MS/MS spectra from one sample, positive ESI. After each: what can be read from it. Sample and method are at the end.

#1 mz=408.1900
m/z 85.0283; 26 | 167.0702; 1000 [C9H11O3+] | 168.0735; 108 | 181.0859; 31 | 193.0863; 59 [C11H13O3+] | 211.0965; 156 [C11H15O4+] | 229.1067; 96 [C11H17O5+].
ID: Tentatively COc1cc(CC(O)CO)cc(OC)c1OC1OC(CO)C(O)C(O)C1O or a related isomer (C17H26O10, [M+NH4]+). (p = 0.53). Elutes at 0.6 min.
Chance of each structure for C17H26O10 [M+NH4]+: COc1cc(CC(O)CO)cc(OC)c1OC1OC(CO)C(O)C(O)C1O (0.53) | Todatriol glucoside, COc1cc(CC(O)COC2OC(CO)C(O)C(O)C2O)cc(O)c1OC (0.10) | COc1cc(CC(O)COC2OC(CO)C(O)C(O)C2O)cc(OC)c1O (0.06) | something else (0.31)

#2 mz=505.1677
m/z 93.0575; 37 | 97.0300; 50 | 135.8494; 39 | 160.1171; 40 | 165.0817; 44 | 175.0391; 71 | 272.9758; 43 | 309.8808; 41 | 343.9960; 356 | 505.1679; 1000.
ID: The ion is C23H30NaO11+. A better scan would help confirm this. Elutes at 0.6 min.

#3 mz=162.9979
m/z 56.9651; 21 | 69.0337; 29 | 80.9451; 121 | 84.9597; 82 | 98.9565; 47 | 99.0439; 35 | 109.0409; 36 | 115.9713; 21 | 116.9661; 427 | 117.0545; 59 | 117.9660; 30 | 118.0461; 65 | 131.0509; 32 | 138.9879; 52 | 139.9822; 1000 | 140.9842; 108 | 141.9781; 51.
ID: Likely inorganic or metal-containing ion. (p = 0.80). Elutes at 0.8 min.

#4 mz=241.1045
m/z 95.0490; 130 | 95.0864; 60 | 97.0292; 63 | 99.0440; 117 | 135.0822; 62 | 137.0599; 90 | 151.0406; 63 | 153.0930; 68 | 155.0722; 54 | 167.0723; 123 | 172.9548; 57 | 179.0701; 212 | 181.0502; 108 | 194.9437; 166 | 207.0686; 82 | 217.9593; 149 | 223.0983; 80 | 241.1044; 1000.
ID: Ion formula probably C10H18NaO5+. The call may need more than this one scan. Elutes at 0.7 min.

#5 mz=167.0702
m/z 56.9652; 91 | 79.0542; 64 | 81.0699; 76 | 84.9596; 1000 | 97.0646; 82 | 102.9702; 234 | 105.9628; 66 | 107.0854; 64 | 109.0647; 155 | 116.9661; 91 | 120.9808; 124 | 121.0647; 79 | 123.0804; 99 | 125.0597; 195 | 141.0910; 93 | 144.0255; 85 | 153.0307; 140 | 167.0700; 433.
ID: The ion is C9H11O3+. Much of the strong signal is not assigned to this ion. Elutes at 0.7 min.

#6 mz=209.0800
m/z 56.9652; 114 | 87.0441; 127 [C4H7O2+] | 121.0648; 234 [C8H9O+] | 123.0441; 111 [C7H7O2+] | 129.0182; 256 [C5H5O4+] | 131.0491; 95 [C9H7O+] | 147.0307; 144 | 149.0597; 523 [C9H9O2+] | 151.0390; 87 [C8H7O3+] | 157.0131; 122 | 164.0724; 114 | 167.0701; 1000 [C9H11O3+] | 177.0545; 447 [C10H9O3+] | 181.0883; 242 | 186.9674; 98 | 187.9195; 98 | 192.0643; 108 | 209.0839; 135.
ID: The ion is C11H13O4+. A better scan would help confirm this. (p = 0.97). Elutes at 0.4 min.
Chance of each structure for C11H12O4 [M+H]+: Sinapaldehyde, COc1cc(C=CC=O)cc(OC)c1O (0.06) | Malbranicin, COC1=CC(=O)C=C(C(C)C(C)=O)C1=O (0.05) | COC(=O)C1=CC(=O)C2CCCC1C2=O (0.04) | something else (0.85)

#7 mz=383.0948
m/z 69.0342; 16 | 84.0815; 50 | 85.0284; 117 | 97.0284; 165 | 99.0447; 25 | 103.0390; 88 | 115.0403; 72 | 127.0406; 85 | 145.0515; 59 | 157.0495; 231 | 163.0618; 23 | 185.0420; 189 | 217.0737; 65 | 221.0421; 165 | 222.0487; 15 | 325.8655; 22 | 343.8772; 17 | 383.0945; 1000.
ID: Losses from the precursor: C6H10O5 to 221.0421. Small ions: 103.0390 C4H7O3+, 99.0447 C5H7O2+, 85.0284 C4H5O2+, 84.0815 C5H10N+, 69.0342 C4H5O+. Possible markers: 84.0815 (lysine or pipecolate immonium). Formula: undetermined. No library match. Elutes at 0.7 min.

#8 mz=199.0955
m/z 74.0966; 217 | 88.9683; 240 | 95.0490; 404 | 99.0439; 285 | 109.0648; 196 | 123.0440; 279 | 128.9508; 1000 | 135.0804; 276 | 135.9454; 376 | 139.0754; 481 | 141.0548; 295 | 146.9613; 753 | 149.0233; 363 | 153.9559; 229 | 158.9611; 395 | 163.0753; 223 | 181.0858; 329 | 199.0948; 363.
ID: Likely formula C10H14O4 ([M+H]+, ion C10H15O4+). Elutes at 0.6 min.

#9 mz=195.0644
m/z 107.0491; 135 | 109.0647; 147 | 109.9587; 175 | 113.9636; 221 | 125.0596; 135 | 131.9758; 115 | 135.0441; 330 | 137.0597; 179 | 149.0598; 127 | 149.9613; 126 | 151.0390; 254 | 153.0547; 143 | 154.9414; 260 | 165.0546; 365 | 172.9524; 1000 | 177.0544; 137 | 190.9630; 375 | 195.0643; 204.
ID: Ion formula probably C10H11O4+. Elutes at 0.7 min.

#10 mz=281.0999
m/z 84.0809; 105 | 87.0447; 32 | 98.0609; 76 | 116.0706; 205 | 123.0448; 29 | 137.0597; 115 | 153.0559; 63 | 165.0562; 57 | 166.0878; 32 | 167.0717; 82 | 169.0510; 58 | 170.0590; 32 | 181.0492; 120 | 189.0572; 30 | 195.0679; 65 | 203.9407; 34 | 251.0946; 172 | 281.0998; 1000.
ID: Small ions: 123.0448 C7H7O2+, 116.0706 C5H10NO2+, 98.0609 C5H8NO+, 87.0447 C4H7O2+, 84.0809 C5H10N+. Possible markers: 84.0809 (lysine or pipecolate immonium). Formula: undetermined. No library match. Elutes at 0.7 min.

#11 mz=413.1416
m/z 70.0660; 13 | 84.0815; 12 | 85.0291; 10 [C4H5O2+] | 116.0715; 11 | 127.0402; 17 | 157.0507; 8 | 174.9339; 8 | 185.0448; 31 [C8H9O5+] | 189.0553; 45 [C11H9O3+] | 199.0955; 11 | 239.0912; 14 [C12H15O5+] | 250.0806; 94 [C11H15NaO5+•] | 251.0881; 156 [C11H16NaO5+] | 252.0949; 14 | 274.2820; 8 | 282.8775; 8 | 313.0508; 8 [C11H14NaO9+] | 413.1419; 1000 [C17H26NaO10+ (precursor)].
ID: Tentatively COc1cc(CC(O)CO)cc(OC)c1OC1OC(CO)C(O)C(O)C1O or a related isomer (C17H26O10, [M+Na]+). (p = 0.60). Elutes at 0.6 min.
Chance of each structure for C17H26O10 [M+Na]+: COc1cc(CC(O)CO)cc(OC)c1OC1OC(CO)C(O)C(O)C1O (0.60) | something else (0.40)

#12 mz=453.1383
m/z 85.0290; 52 [C4H5O2+] | 97.0290; 36 | 123.0440; 506 [C7H7O2+] | 124.0491; 53 | 139.0389; 1000 [C7H7O3+] | 140.0440; 81 | 147.0458; 104 | 151.0406; 54 | 165.0547; 192 [C9H9O3+] | 181.0505; 21 | 207.0652; 75 [C11H11O4+] | 291.0853; 236 [C15H15O6+] | 292.0932; 66 | 303.0537; 37 | 303.0902; 43 [C9H19O11+].
ID: Tentatively Catechin 7-O-glucopyranoside, OCC1OC(Oc2cc(O)c3c(c2)OC(c2ccc(O)c(O)c2)C(O)C3)C(O)C(O)C1O or a related isomer (C21H24O11, [M+H]+). Likely class: Flavonoids. (p = 0.50). Elutes at 0.5 min.
Chance of each structure for C21H24O11 [M+H]+: Catechin 7-O-glucopyranoside, OCC1OC(Oc2cc(O)c3c(c2)OC(c2ccc(O)c(O)c2)C(O)C3)C(O)C(O)C1O (0.50) | Catechin-5-O-glucoside, OCC1OC(Oc2cc(O)cc3c2CC(O)C(c2ccc(O)c(O)c2)O3)C(O)C(O)C1O (0.17) | Catechin 4'-O-glucopyranoside, OCC1OC(Oc2ccc(C3Oc4cc(O)cc(O)c4CC3O)cc2O)C(O)C(O)C1O (0.07) | Catechin 3'-glucoside, OCC1OC(Oc2cc(C3Oc4cc(O)cc(O)c4CC3O)ccc2O)C(O)C(O)C1O (0.05) | something else (0.21)

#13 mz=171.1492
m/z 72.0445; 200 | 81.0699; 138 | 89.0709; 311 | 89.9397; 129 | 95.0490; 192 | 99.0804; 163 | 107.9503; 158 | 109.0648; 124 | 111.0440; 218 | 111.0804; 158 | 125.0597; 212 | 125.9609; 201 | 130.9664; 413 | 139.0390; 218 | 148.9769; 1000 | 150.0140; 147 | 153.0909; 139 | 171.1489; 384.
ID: Ion formula probably C9H19N2O+. Much of the strong signal is not assigned to this ion. Elutes at 0.6 min.

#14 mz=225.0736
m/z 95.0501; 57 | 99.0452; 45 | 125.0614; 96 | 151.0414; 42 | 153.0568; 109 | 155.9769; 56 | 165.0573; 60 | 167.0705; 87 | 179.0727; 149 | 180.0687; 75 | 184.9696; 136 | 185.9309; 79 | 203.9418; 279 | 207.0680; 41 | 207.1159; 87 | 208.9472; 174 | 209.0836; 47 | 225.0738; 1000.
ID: Ion formula probably C9H14NaO5+. Another ion of the same compound would help confirm this. Elutes at 0.7 min.

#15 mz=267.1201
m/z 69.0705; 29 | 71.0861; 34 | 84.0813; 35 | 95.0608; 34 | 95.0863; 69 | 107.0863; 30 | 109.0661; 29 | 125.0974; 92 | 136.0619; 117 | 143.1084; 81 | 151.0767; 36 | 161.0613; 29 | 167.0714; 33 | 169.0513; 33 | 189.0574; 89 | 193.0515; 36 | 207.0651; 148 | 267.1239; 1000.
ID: Small ions: 107.0863 C8H11+, 95.0863 C7H11+, 95.0608 C5H7N2+, 84.0813 C5H10N+, 71.0861 C5H11+, 69.0705 C5H9+. Possible markers: 84.0813 (lysine or pipecolate immonium). Formula: undetermined. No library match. Elutes at 0.8 min.

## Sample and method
Species: Homo sapiens
MS platform: Q Exactive
Preparation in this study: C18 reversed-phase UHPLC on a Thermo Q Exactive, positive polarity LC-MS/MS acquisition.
Method: C18 RP-UHPLC, positive mode, Q Exactive
Material: feces
Title: ONR HumanStudy
MassIVE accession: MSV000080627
